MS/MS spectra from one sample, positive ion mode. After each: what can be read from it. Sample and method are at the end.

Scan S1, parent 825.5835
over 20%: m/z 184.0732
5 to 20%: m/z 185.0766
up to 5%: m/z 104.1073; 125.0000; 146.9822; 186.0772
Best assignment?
Likely the lipid PC 38:5;O (C46H82NO9P, [M+H]+). The selected precursor is its M+1 isotope peak. (p = 0.77) The spectrum may be mixed. RT 5.8 min. CE 30.

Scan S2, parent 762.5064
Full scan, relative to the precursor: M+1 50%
over 20%: m/z 184.0732 [C5H15NO4P+]
up to 5%: m/z 86.0964; 117.0694; 157.1006; 162.8125; 339.2879; 533.0380; 620.4998; 621.4975
Identity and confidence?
Best ion formula, uncertain: C43H73NO8P+. Likely class: Glycerophospholipids. (p = 0.71). RT 5.8 min. CE 30.

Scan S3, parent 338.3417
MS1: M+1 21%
over 20%: m/z 256.2639 [C16H34NO+ (C6H10 lost)]; 338.3409 [C22H44NO+ (precursor)]
5 to 20%: m/z 123.0811 [C8H11O+]; 257.2666; 279.8419
up to 5%: m/z 97.0638 [C6H9O+]; 294.2814
Identity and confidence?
Tentatively N-cyclohexylhexadecanamide, CCCCCCCCCCCCCCCC(=O)NC1CCCCC1 or a related isomer (C22H43NO, [M+H]+). (p = 0.57). RT 5.8 min. CE 30.
Chance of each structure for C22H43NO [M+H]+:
- N-cyclohexylhexadecanamide, CCCCCCCCCCCCCCCC(=O)NC1CCCCC1 (0.57)
- none of these (0.43)

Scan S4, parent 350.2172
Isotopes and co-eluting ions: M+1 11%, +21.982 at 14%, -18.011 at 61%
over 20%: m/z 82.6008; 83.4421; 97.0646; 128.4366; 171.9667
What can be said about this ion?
Ion formula C16H32NO7+; adduct and structure open. A better scan would help confirm this. Some main peaks are unassigned, so the spectrum may be mixed. RT 5.8 min. CE 30.

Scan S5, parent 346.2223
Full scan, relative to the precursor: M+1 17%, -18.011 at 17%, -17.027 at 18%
over 20%: m/z 87.4442; 88.1119 [C5H14N+]; 97.0645 [C6H9O+]; 167.7911
Best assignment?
Best ion formula, uncertain: C17H32NO6+. (p = 0.85). RT 5.8 min. CE 30.

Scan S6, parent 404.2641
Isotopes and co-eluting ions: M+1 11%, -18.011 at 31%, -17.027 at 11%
over 20%: m/z 59.0606; 60.9936; 88.1118 [C5H14N+]; 101.0591 [C5H9O2+]; 187.8810
Which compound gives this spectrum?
Best ion formula, uncertain: C20H38NO7+. A better scan would help confirm this. (p = 0.88). RT 5.8 min. CE 30.

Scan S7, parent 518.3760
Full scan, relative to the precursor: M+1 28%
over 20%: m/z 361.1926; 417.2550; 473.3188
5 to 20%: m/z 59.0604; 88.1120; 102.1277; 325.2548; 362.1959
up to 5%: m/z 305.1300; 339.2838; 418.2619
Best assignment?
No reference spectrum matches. No formula scored well. Small ions: 102.1277 C6H16N+, 88.1120 C5H14N+, 59.0604 C2H7N2+. RT 5.8 min. CE 30.

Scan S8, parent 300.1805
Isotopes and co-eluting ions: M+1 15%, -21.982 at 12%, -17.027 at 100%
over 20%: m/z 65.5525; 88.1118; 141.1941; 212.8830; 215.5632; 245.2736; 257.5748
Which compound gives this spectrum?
Best ion formula, uncertain: C15H26NO5+. A better scan would help confirm this. Some main peaks are unassigned, so the spectrum may be mixed. RT 5.8 min. CE 30.

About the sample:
Source: Caenorhabditis elegans
Acquired on: Thermo Orbitrap ID-X Tribrid
This injection: method: positive mode lipidomics, C18; genotype: osm-8(dr170) ptr-23(dr180) double mutant; time: day 1 adult; material: whole worms (day 1 adults); medium: NGM plates with OP50, 51 mM NaCl; sample source: C.Elegans tissue
Data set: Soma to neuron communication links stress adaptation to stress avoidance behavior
